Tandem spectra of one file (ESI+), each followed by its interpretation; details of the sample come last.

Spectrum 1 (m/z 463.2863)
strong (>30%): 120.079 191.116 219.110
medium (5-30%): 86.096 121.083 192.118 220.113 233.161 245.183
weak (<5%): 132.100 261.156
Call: Likely formula C24H38N4O5 ([M+H]+, ion C24H39N4O5+). This scan alone may not settle the call. Elutes at 237 s.
Peaks: 245.183 C12H25N2O3+; 191.116 C11H15N2O+; 120.079 C8H10N+; 86.096 C5H12N+
Possible structures for C24H38N4O5 [M+H]+ (probability): CC(C)CC(NC(=O)C(CC(C)C)NC(=O)C(Cc1ccccc1)NC(=O)C(C)N)C(=O)O (in silico) (0.08); CCC(C)C(NC(=O)C(CC(C)C)NC(=O)C(Cc1ccccc1)NC(=O)C(C)N)C(=O)O (in silico) (0.03); other (0.89)

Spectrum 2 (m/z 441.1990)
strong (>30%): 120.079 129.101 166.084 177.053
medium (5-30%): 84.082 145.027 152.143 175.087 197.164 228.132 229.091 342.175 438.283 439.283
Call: Tentative composition C24H29N2O6+. Elutes at 244 s.
Peaks: 197.164 C11H21N2O+; 177.053 C10H9O3+; 175.087 C10H11N2O+; 166.084 C9H12NO2+; 152.143 C10H18N+; 145.027 C9H5O2+; 129.101 C6H13N2O+; 120.079 C8H10N+; 84.082 C5H10N+
Possible structures for C24H28N2O6 [M+H]+ (probability): O=C(CCCCC(=O)NC(Cc1ccccc1)C(=O)O)NC(Cc1ccccc1)C(=O)O (0.40); other (0.60)

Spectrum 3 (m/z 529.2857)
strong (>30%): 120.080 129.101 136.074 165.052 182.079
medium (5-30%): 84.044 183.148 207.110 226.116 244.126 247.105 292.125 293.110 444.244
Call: Tentative composition C26H45N2O7S+. The call may need more than this one scan. Elutes at 233 s.
Peaks: 293.110 C14H17N2O5+; 247.105 C13H15N2O3+; 207.110 C11H15N2O2+; 183.148 C10H19N2O+; 182.079 C9H12NO3+; 165.052 C9H9O3+; 136.074 C8H10NO+; 129.101 C6H13N2O+; 120.080 C8H10N+; 84.044 C4H6NO+

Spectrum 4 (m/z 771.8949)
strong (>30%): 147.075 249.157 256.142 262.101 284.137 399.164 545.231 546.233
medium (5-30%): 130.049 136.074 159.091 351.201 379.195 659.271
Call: Not annotated. Elutes at 248 s.

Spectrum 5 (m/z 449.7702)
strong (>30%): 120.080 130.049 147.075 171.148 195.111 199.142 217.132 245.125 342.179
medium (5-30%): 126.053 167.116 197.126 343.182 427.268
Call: Small ions: 147.075 C5H11N2O3+. Elutes at 243 s.

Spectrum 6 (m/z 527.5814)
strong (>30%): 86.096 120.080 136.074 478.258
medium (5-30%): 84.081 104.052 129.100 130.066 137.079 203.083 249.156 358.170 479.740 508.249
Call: Small ions: 86.096 C5H12N+, 84.081 C5H10N+. Often a marker: 86.096 (leucine or isoleucine immonium), 84.081 (lysine or pipecolate immonium); isomers are possible. Elutes at 248 s.

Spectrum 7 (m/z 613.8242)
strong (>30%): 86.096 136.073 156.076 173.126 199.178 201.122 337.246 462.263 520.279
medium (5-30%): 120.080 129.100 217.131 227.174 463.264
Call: Small ions: 120.080 C8H10N+, 86.096 C5H12N+. Often a marker: 120.080 (phenylalanine immonium), 86.096 (leucine or isoleucine immonium); isomers are possible. Elutes at 234 s.

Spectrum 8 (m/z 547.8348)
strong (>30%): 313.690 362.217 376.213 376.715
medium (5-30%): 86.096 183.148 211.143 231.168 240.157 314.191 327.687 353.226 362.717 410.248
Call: Small ions: 86.096 C5H12N+. Often a marker: 86.096 (leucine or isoleucine immonium); isomers are possible. Elutes at 250 s.

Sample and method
Organism: Mus musculus
Instrument: impact
Sample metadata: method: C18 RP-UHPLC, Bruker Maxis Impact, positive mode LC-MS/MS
